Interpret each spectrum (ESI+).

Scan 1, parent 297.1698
[81.070/6 C6H9+,93.070/4,95.086/5 C7H11+,107.086/4,109.065/3,109.101/6 C8H13+,119.086/3,121.065/4,121.101/4,123.081/3,133.065/28 C9H9O+,133.101/4,135.080/4,145.101/3,163.075/9 C10H11O2+,164.083/4,165.091/4,181.086/10 C10H13O3+,189.127/4,205.123/36 C13H17O2+,209.117/14 C12H17O3+,221.154/12 C14H21O2+,223.097/6 C12H15O4+,223.133/100 C13H19O3+,233.118/3,251.090/5,265.144/96 C15H21O4+,265.178/7,280.129/15]
Call: Likely formula C16H24O5 ([M+H]+, ion C16H25O5+). Confidence 0.88. It comes off at 10.0 min.

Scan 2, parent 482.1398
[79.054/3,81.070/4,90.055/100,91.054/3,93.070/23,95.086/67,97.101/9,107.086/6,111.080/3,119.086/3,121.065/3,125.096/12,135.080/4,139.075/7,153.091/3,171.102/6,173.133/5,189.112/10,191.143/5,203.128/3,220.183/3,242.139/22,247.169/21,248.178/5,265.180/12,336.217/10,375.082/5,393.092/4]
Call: Low-mass fragments fit 173.133 C13H17+, 171.102 C9H15O3+, 139.075 C8H11O2+, 125.096 C8H13O+, 107.086 C8H11+, 97.101 C7H13+, 95.086 C7H11+, 93.070 C7H9+, 90.055 C3H8NO2+. No confident formula. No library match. It comes off at 10.0 min.

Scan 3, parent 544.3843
[81.070/34 C6H9+,85.065/19 C5H9O+,90.055/100 C3H8NO2+,93.070/26 C7H9+,95.049/21 C6H7O+,95.086/43 C7H11+,97.065/49 C6H9O+,101.060/26 C5H9O2+,105.070/34 C8H9+,107.086/24 C8H11+,109.065/30 C7H9O+,109.101/28 C8H13+,111.080/20 C7H11O+,115.075/18 C6H11O2+,119.086/19 C9H11+,121.065/20 C8H9O+,121.101/27 C9H13+,123.081/18 C8H11O+,129.055/30 C6H9O3+,129.070/19 C10H9+,131.085/21 C10H11+,133.101/18 C10H13+,135.080/20 C9H11O+,135.117/18 C10H15+,145.101/19 C11H13+,147.081/32 C10H11O+,155.107/23 C9H15O2+,165.091/20 C10H13O2+,189.091/18 C12H13O2+,190.099/19 C12H14O2+•,191.106/19 C12H15O2+,207.102/24 C12H15O3+,276.973/22,308.222/20 C18H30NO3+,340.249/61 C19H34NO4+,459.325/23]
Call: Best ion formula, uncertain: C29H54NO8+. Confidence 0.81. It comes off at 10.1 min.

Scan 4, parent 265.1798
[81.070/5 C6H9+,83.086/4 C6H11+,85.065/35 C5H9O+,85.101/4 C6H13+,93.070/7 C7H9+,95.086/7 C7H11+,105.070/7 C8H9+,107.086/11 C8H11+,109.065/4 C7H9O+,109.101/5 C8H13+,113.096/4 C7H13O+,119.086/5 C9H11+,121.101/10 C9H13+,123.080/4 C8H11O+,131.086/5 C10H11+,133.101/5 C10H13+,135.080/7 C9H11O+,135.117/8 C10H15+,137.096/3 C9H13O+,145.101/10 C11H13+,159.117/9 C12H15+,163.112/12 C11H15O+,173.132/3 C13H17+,181.122/4 C11H17O2+,189.164/4 C14H21+,191.106/4 C12H15O2+,191.143/8 C13H19O+,207.174/3 C14H23O+,219.137/7 C14H19O2+,223.206/4,229.196/4,233.154/7 C15H21O2+,233.191/5,247.170/19 C16H23O2+,247.206/60,265.180/100 C16H25O3+ (precursor)]
Call: Ion formula C16H25O3+; adduct and structure open. Confidence 1.00. It comes off at 10.5 min.

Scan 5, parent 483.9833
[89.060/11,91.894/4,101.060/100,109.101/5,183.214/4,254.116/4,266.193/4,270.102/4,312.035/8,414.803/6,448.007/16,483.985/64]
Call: Precursor loses HCl to 448.007. Low-mass fragments fit 109.101 C8H13+, 101.060 C5H9O2+, 89.060 C4H9O2+. No confident formula. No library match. It comes off at 10.9 min.

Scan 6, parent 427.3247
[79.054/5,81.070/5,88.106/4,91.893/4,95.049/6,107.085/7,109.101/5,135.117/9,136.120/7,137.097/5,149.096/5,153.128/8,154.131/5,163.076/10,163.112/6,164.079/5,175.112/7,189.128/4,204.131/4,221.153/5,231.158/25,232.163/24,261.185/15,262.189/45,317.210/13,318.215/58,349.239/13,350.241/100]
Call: Best ion formula, uncertain: C24H44NO5+. The selected precursor is its M+1 isotope peak. It comes off at 10.9 min.

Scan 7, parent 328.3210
[81.070/10 C6H9+,83.086/6 C6H11+,85.101/13 C6H13+,95.086/16 C7H11+,97.101/7 C7H13+,109.101/9 C8H13+,111.117/3,123.117/4 C9H15+,310.310/26 C20H40NO+,311.295/74 C20H39O2+,328.321/100 C20H42NO2+ (precursor)]
Call: Likely NAE 18:0, CCCCCCCCCCCCCCCCCC(=O)NCCO or a close isomer (C20H41NO2, [M+H]+). Confidence 0.82. It comes off at 11.3 min.
Possible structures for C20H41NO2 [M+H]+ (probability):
NAE 18:0, CCCCCCCCCCCCCCCCCC(=O)NCCO (0.82)
other (0.18)

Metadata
Source given for the study: Ocean Environmental Samples
Mass spectrometer: Q Exactive
Method: Q Exactive LC-MS
Study: 220420 PlumesBlooms EnvMetabOrbi
